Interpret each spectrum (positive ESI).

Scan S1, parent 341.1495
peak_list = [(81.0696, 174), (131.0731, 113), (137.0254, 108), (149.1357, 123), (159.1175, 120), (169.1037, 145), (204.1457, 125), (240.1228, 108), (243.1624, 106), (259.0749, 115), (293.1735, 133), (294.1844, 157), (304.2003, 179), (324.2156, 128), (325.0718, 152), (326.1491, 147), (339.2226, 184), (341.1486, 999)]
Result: Tentative composition C17H22N2NaO4+. This ion alone may not settle the call. Observed at 3.6 min.

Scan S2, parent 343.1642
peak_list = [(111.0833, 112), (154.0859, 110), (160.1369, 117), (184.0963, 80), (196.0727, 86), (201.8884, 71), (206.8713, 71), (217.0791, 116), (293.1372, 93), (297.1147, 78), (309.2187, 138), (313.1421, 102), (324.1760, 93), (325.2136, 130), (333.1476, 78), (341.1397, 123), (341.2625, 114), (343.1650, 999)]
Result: Tentative composition C17H24N2NaO4+. This ion alone may not settle the call. Observed at 3.8 min.

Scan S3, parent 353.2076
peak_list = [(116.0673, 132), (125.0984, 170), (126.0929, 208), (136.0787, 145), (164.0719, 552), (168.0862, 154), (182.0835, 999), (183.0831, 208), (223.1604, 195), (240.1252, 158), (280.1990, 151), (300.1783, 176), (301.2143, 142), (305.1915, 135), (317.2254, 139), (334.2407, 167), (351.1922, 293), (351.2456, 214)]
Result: Tentative composition C18H29N2O5+. A better scan would help confirm this. Observed at 3.9 min.

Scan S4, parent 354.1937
peak_list = [(84.0794, 451), (86.1001, 315), (119.0869, 289, "C9H11+"), (131.0858, 561, "C10H11+"), (135.0803, 416, "C9H11O+"), (177.1399, 250), (187.0757, 289, "C12H11O2+ (C6H17NO4 lost)"), (205.0873, 999, "C12H13O3+ (C6H15NO3 lost)"), (265.0446, 241), (290.1711, 263), (291.1847, 386), (307.1955, 241), (308.1885, 579, "C17H26NO4+ (CH2O2 lost)"), (336.1834, 776, "C18H26NO5+ (H2O lost)"), (337.1812, 254), (339.2471, 272), (352.1340, 259), (352.2058, 289)]
Result: Tentative composition C18H28NO6+. A better scan would help confirm this. (p = 0.70). Observed at 3.6 min.

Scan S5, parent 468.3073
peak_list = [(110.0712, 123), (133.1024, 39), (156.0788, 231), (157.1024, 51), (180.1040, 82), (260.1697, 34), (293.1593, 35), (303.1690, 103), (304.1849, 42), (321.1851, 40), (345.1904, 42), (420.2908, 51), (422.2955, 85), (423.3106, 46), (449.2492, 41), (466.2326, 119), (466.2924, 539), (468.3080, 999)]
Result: Tentative composition C24H42N3O6+. A better scan would help confirm this. Observed at 3.8 min.

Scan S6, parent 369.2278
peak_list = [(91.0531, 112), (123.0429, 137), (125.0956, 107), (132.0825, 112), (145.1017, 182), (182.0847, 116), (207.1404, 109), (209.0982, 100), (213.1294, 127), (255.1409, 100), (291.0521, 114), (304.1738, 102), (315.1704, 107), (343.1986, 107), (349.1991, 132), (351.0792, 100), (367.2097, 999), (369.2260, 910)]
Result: Tentative composition C20H33O6+. This ion alone may not settle the call. Observed at 3.8 min.

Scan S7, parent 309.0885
peak_list = [(95.0849, 28), (180.0809, 73, "C13H10N+ (C4H3NO4 lost)"), (193.0786, 29), (204.0688, 31), (205.0769, 145, "C14H9N2+ (C3H4O4 lost)"), (206.0860, 240), (207.0934, 74, "C14H11N2+ (C3H2O4 lost)"), (217.0772, 66, "C15H9N2+ (C2H4O4 lost)"), (221.0714, 34), (235.0915, 54), (247.2461, 27), (263.0825, 999, "C16H11N2O2+ (CH2O2 lost)"), (264.0865, 146), (281.0934, 242, "C16H13N2O3+ (CO lost)"), (282.1023, 47), (291.0793, 89, "C17H11N2O3+ (H2O lost)"), (307.2000, 32), (309.0887, 993, "C17H13N2O4+ (precursor)")]
Result: Likely Flazin, O=C(O)c1cc2c([nH]c3ccccc32)c(-c2ccc(CO)o2)n1 (C17H12N2O4, [M+H]+). (p = 0.79). Observed at 3.9 min.
Candidates for C17H12N2O4 [M+H]+, with the chance of each: Flazin, O=C(O)c1cc2c([nH]c3ccccc32)c(-c2ccc(CO)o2)n1 (79%); something else (21%)

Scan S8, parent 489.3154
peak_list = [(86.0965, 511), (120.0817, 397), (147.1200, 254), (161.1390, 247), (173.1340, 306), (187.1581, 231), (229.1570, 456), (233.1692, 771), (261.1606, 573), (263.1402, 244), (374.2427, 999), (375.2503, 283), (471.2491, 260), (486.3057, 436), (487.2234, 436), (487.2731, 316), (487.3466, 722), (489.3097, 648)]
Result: By mass alone: 173.1340 C13H17+, 161.1390 C6H17N4O+, 120.0817 C8H10N+, 86.0965 C5H12N+. No confident formula. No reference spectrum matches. Observed at 3.7 min.

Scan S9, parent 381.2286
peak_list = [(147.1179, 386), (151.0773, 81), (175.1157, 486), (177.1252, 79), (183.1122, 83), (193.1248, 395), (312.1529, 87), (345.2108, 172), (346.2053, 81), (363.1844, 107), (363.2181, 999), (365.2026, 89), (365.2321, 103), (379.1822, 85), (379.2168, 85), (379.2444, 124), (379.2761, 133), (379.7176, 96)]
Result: Tentative composition C21H33O6+. A better scan would help confirm this. Observed at 3.8 min.

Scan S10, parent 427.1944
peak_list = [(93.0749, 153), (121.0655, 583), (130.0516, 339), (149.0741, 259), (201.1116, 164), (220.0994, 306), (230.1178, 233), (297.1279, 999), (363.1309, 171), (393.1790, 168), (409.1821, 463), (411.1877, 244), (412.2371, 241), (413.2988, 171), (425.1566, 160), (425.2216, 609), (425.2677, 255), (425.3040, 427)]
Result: Losses from the precursor: H2O to 409.1821. No confident formula. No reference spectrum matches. Observed at 3.7 min.

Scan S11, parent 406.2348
peak_list = [(86.0933, 115), (147.1141, 73, "C6H15N2O2+"), (163.0744, 66), (169.1350, 238, "C9H17N2O+"), (197.1331, 184, "C15H17+"), (213.1605, 999, "C11H21N2O2+ (C10H11NO3 lost)"), (214.1678, 67), (241.1574, 823, "C12H21N2O3+ (C9H11NO2 lost)"), (242.1547, 149, "C16H20NO+ (C5H12N2O4 lost)"), (246.1953, 70), (279.1753, 85, "C20H23O+ (CH9N3O4 lost)"), (362.2070, 93, "C19H28N3O4+ (C2H4O lost)"), (387.1899, 86), (388.2413, 68), (389.2688, 75), (404.1932, 104), (404.2585, 130), (406.2348, 567, "C21H32N3O5+ (precursor)")]
Result: Ion C21H32N3O5+, likely [M+H]+ of C21H31N3O5; structure open. Likely class: Carboxylic acids and derivatives. (p = 0.82). Observed at 3.7 min.

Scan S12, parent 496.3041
peak_list = [(104.1090, 294), (124.9992, 175, "C2H6O4P+"), (145.0992, 74), (149.0628, 72), (184.0744, 999, "C5H15NO4P+"), (301.2248, 71), (327.1692, 79), (343.1322, 64), (355.0808, 136), (451.2367, 77), (477.2541, 83), (478.2964, 153, "C23H45NO7P+ (H2O lost)"), (493.2507, 98), (493.2968, 89), (493.3483, 77), (494.2291, 79), (494.2958, 184), (496.3020, 441, "C23H47NO8P+ (precursor)")]
Result: Ion C23H47NO8P+, likely [M+H]+ of C23H46NO8P; structure open. (p = 0.80). Observed at 3.9 min.

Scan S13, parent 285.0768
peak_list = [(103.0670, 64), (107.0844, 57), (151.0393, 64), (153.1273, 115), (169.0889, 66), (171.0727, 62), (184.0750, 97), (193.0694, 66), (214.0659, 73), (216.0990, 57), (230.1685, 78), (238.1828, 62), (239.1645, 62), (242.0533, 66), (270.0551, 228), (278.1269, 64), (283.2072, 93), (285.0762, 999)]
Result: No confident formula. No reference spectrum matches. Observed at 3.9 min.

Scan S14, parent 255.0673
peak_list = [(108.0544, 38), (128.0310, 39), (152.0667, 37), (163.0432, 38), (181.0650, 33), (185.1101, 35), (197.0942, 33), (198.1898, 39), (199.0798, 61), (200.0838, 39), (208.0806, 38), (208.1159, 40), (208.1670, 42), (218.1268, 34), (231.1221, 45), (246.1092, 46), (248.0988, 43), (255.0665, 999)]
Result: Tentative composition C15H11O4+. A better scan would help confirm this. Observed at 3.7 min.

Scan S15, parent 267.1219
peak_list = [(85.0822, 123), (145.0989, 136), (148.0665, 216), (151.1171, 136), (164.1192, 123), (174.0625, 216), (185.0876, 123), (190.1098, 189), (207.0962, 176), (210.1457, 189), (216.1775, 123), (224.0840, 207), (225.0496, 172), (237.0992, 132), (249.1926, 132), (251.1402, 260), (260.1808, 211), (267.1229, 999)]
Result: Tentative composition C12H20NaO5+. This ion alone may not settle the call. Much of the strong signal is not assigned to this ion. Observed at 3.6 min.

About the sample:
Sample origin: Mus musculus
Instrument: maXis
Preparation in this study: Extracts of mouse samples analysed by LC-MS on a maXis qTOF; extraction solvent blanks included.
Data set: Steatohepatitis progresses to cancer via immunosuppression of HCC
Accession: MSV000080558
